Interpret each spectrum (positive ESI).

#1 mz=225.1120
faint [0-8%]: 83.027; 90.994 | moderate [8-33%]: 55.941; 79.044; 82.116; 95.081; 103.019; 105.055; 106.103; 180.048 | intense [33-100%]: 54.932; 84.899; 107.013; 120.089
Composition C12H17O4+; not identified further. A better scan would help confirm this. Much of the strong signal is not assigned to this ion. Elutes at 2.7 min.

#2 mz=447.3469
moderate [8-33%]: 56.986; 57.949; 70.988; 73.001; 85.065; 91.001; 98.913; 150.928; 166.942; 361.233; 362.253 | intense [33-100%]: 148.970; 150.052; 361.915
Best ion formula, uncertain: C28H47O4+. Much of the strong signal is not assigned to this ion. Elutes at 2.7 min.

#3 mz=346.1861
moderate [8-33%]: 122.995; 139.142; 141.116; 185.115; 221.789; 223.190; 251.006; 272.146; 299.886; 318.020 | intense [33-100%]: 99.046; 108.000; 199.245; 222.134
Best ion formula, uncertain: C16H28NO7+. Much of the strong signal is not assigned to this ion. Elutes at 2.7 min.

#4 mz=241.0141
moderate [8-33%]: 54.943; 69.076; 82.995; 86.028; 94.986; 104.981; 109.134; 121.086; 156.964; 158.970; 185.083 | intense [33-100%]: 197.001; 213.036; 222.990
No formula scored well. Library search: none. Elutes at 2.7 min.

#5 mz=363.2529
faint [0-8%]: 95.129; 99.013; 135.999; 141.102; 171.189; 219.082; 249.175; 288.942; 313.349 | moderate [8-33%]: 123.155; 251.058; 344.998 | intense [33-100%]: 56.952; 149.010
Best ion formula, uncertain: C22H35O4+. Much of the strong signal is not assigned to this ion. Elutes at 2.7 min.

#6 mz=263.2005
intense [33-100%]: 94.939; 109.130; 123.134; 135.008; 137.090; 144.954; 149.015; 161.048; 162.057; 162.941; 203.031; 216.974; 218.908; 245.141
Best ion formula, uncertain: C17H27O2+. Much of the strong signal is not assigned to this ion. Elutes at 2.7 min.

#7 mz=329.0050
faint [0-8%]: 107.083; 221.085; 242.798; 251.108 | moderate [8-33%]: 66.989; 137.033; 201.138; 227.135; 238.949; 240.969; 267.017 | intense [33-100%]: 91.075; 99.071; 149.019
No formula scored well. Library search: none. Elutes at 2.8 min.

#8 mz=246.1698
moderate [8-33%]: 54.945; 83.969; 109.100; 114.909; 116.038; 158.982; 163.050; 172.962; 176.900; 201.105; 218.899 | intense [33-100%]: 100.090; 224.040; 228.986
Best ion formula, uncertain: C12H24NO4+. Much of the strong signal is not assigned to this ion. Elutes at 2.7 min.

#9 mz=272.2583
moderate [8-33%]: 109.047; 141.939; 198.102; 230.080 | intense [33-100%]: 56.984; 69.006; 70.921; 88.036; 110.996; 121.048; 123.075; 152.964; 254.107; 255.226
Best ion formula, uncertain: C16H34NO2+. Much of the strong signal is not assigned to this ion. Elutes at 2.7 min.

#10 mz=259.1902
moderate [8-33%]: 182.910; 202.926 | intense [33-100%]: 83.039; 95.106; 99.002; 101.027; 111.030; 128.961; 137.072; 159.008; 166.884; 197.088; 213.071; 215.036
Best ion formula, uncertain: C14H27O4+. Much of the strong signal is not assigned to this ion. Elutes at 2.7 min.

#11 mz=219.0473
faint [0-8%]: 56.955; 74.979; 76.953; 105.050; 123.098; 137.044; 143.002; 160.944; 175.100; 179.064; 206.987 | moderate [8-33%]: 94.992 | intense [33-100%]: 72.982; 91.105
Best ion formula, uncertain: C12H11O2S+. This ion alone may not settle the call. Much of the strong signal is not assigned to this ion. Elutes at 2.7 min.

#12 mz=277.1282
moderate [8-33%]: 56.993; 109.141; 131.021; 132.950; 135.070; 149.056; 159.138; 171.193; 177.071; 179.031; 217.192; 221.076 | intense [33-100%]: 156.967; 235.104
No formula scored well. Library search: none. Elutes at 2.7 min.

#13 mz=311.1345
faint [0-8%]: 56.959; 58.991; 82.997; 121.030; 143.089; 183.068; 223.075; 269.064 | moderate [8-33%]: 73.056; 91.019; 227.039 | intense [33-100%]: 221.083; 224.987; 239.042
Reads as siloxane background ion. A better scan would help confirm this. (p = 0.93). Elutes at 2.7 min.

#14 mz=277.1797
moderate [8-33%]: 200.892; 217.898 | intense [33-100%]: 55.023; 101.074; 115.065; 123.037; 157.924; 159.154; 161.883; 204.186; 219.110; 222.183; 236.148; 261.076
Best ion formula, uncertain: C17H25O3+. A better scan would help confirm this. Much of the strong signal is not assigned to this ion. Elutes at 2.7 min.

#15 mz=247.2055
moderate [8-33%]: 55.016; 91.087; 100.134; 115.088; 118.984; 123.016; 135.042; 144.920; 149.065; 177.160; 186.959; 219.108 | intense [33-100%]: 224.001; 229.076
No formula scored well. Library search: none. Elutes at 2.8 min.

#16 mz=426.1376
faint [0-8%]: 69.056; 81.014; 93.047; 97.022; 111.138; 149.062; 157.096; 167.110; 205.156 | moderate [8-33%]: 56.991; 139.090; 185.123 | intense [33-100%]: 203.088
Ranked ion formulas (unconfirmed): C23H24NO5S+ (46% of fragment height). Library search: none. Elutes at 2.7 min.

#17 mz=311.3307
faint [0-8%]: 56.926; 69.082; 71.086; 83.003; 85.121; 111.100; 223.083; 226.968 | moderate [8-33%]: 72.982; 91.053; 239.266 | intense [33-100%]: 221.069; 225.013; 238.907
Reads as siloxane background ion. A better scan would help confirm this. (p = 0.93). Elutes at 2.8 min.

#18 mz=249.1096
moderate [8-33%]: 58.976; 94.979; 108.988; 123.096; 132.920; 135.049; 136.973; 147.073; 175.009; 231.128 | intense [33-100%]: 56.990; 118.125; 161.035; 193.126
Best ion formula, uncertain: C12H18NaO4+. Much of the strong signal is not assigned to this ion. Elutes at 2.8 min.

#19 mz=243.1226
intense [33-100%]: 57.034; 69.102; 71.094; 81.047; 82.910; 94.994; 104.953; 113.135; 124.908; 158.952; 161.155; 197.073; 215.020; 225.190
Best ion formula, uncertain: C12H19O5+. Much of the strong signal is not assigned to this ion. Elutes at 2.7 min.

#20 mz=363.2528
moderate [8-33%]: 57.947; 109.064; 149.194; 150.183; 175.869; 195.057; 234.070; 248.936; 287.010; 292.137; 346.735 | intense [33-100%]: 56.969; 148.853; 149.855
Best ion formula, uncertain: C22H35O4+. Much of the strong signal is not assigned to this ion. Elutes at 2.7 min.

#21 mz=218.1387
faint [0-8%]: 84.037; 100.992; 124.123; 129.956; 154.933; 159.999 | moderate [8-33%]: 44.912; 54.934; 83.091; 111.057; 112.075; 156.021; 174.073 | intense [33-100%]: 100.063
Best ion formula, uncertain: C10H20NO4+. Much of the strong signal is not assigned to this ion. Elutes at 2.8 min.

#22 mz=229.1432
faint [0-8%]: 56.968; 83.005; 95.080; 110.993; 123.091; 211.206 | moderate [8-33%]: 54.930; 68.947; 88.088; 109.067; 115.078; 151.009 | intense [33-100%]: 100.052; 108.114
Best ion formula, uncertain: C12H21O4+. Elutes at 2.7 min.

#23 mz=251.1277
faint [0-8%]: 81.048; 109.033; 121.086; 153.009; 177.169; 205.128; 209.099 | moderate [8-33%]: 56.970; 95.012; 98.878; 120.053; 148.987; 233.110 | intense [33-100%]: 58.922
Best ion formula, uncertain: C14H19O4+. Much of the strong signal is not assigned to this ion. Elutes at 2.7 min.

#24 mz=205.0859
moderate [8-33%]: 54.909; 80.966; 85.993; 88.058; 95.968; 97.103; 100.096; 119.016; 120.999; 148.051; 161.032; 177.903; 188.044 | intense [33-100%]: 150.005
Best ion formula, uncertain: C12H13O3+. Much of the strong signal is not assigned to this ion. Elutes at 2.8 min.

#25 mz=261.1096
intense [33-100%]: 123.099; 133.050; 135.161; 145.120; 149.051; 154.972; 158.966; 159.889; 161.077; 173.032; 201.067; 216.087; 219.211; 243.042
Precursor loses CH3NO to 216.087. No formula scored well. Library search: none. Elutes at 2.7 min.

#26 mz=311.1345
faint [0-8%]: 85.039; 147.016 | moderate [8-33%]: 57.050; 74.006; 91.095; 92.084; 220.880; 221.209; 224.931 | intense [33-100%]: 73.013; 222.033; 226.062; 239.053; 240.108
Reads as siloxane background ion. A better scan would help confirm this. (p = 0.93). Elutes at 2.7 min.

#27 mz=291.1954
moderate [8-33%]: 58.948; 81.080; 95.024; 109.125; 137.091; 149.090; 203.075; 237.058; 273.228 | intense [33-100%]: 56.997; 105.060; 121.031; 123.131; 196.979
No formula scored well. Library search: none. Elutes at 2.7 min.

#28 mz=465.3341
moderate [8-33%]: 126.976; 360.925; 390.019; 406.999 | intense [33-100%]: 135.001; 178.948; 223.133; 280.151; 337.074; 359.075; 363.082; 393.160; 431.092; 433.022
Best ion formula, uncertain: C26H50KO4+. This ion alone may not settle the call. Much of the strong signal is not assigned to this ion. Elutes at 2.8 min.

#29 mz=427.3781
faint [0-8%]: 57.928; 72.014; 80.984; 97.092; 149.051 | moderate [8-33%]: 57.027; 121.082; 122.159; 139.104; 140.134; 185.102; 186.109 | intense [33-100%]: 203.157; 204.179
Composition C26H51O4+; not identified further. A better scan would help confirm this. Much of the strong signal is not assigned to this ion. Elutes at 2.7 min.

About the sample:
Source: Homo sapiens
MS platform: Orbitrap Eclipse
Method: MS/MS in quadrupole linear ion trap
Material: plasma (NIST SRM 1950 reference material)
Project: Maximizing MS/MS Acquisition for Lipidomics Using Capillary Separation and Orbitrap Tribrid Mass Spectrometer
